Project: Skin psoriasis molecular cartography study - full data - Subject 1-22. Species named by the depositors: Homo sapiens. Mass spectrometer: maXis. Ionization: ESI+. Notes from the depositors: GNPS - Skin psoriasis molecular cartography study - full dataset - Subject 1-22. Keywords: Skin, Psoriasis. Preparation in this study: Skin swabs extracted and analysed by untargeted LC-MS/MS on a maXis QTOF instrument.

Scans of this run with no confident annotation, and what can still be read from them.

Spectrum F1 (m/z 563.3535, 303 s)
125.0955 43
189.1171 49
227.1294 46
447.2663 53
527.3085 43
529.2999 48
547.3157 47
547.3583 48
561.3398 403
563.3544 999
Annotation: No annotation.

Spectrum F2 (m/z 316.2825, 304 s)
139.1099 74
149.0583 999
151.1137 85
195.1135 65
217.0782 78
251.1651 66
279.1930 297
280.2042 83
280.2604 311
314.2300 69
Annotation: Best ion formula, uncertain: C18H38NO3+. A better scan would help confirm this.

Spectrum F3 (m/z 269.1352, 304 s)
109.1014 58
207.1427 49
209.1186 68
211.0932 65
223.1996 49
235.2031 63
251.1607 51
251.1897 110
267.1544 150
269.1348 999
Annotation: Best ion formula, uncertain: C12H22NaO5+. Another ion of the same compound would help confirm this.

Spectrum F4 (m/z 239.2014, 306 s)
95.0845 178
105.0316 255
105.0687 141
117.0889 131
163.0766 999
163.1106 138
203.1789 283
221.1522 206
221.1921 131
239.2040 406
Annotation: Best ion formula, uncertain: C15H27O2+.

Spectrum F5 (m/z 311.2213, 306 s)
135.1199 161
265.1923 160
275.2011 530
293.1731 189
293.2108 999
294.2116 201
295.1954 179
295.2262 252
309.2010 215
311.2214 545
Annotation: Ion C18H31O4+, likely [M+H]+ of C18H30O4; structure open.

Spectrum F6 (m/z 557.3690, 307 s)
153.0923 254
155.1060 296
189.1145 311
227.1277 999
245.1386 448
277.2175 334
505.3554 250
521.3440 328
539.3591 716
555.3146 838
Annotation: Losses from the precursor: H2O to 539.3591.

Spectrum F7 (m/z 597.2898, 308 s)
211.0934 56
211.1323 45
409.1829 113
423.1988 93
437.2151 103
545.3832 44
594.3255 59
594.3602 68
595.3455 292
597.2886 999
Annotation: Best ion formula, uncertain: C28H46NaO12+. Another ion of the same compound would help confirm this.

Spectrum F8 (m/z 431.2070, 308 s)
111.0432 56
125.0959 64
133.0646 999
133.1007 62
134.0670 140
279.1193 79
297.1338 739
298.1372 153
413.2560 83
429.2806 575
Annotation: Best ion formula, uncertain: C24H31O7+. Estimated probability 0.67.
Fragment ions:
297.1338 = C15H21O6+
133.1007 = C10H13+
133.0646 = C9H9O+
125.0959 = C8H13O+
111.0432 = C6H7O2+
